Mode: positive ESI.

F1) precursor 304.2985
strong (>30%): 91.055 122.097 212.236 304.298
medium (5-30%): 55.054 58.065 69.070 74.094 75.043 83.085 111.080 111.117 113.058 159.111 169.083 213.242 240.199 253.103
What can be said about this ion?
Ion formula probably C21H38N+. tR 841 s.

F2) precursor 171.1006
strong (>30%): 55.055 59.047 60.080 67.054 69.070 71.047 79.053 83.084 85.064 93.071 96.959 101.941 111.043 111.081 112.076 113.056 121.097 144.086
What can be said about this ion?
Mass differences fit C2H4O2 to 111.081. Low-mass fragments fit 112.076 C6H10NO+, 93.071 C7H9+, 83.084 C6H11+, 69.070 C5H9+, 67.054 C5H7+, 60.080 C3H10N+, 55.055 C4H7+. No formula scored well. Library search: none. tR 847 s.

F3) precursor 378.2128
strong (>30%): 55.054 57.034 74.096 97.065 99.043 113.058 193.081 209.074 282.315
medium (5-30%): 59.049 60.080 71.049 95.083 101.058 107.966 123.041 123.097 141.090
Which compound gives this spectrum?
Low-mass fragments fit 74.096 C4H12N+, 60.080 C3H10N+, 59.049 C3H7O+, 57.034 C3H5O+, 55.054 C4H7+. No formula scored well. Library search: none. tR 848 s.

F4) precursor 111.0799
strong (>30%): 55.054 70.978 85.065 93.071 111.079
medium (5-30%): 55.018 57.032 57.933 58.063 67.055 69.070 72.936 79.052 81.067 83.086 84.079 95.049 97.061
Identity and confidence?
Mass differences fit H2O to 93.071, CO to 83.086, C2H2O to 69.070, C4H8 to 55.018. Low-mass fragments fit 93.071 C7H9+, 83.086 C6H11+, 69.070 C5H9+, 67.055 C5H7+, 55.054 C4H7+, 55.018 C3H3O+. No formula scored well. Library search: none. tR 851 s.

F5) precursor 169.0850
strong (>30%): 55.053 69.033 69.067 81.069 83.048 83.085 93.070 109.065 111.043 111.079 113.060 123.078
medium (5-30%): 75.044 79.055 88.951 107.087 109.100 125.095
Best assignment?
Likely formula C9H12O3 ([M+H]+, ion C9H13O3+). tR 853 s.
Assigned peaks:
- 69.033 = C4H5O+
- 75.044 = C3H7O2+ (loss of C6H6O)
- 79.055 = C6H7+ (loss of C3H6O3)
- 81.069 = C6H9+ (loss of C3H4O3)
- 83.048 = C5H7O+ (loss of C4H6O2)
- 83.085 = C6H11+ (loss of C3H2O3)
- 93.070 = C7H9+ (loss of C2H4O3)
- 109.065 = C7H9O+ (loss of C2H4O2)
- 111.043 = C6H7O2+ (loss of C3H6O)
- 113.060 = C6H9O2+ (loss of C3H4O)
- 125.095 = C8H13O+ (loss of CO2)

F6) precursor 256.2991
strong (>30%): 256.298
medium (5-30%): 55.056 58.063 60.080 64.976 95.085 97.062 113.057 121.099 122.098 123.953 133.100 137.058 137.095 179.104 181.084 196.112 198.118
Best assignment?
Ion formula probably C17H38N+. tR 860 s.

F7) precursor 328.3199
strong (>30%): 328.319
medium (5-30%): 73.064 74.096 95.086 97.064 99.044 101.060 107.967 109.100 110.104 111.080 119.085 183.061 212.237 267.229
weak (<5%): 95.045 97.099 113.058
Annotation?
Ion formula probably C20H42NO2+. tR 865 s.
Assigned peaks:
- 73.064 = C4H9O+
- 74.096 = C4H12N+
- 95.086 = C7H11+
- 97.064 = C6H9O+
- 99.044 = C5H7O2+
- 101.060 = C5H9O2+
- 109.100 = C8H13+
- 111.080 = C7H11O+
- 113.058 = C6H9O2+
- 119.085 = C9H11+
- 212.237 = C14H30N+
- 328.319 = precursor

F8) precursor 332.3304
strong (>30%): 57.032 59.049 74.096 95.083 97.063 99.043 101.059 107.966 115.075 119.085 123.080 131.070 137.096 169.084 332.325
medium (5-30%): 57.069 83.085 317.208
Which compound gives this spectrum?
Low-mass fragments fit 83.085 C6H11+, 74.096 C4H12N+, 59.049 C3H7O+, 57.069 C4H9+, 57.032 C3H5O+. No formula scored well. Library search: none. tR 873 s.

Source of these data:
Study organism: Homo sapiens
Instrument: 6545 Q-TOF LC/MS
Preparation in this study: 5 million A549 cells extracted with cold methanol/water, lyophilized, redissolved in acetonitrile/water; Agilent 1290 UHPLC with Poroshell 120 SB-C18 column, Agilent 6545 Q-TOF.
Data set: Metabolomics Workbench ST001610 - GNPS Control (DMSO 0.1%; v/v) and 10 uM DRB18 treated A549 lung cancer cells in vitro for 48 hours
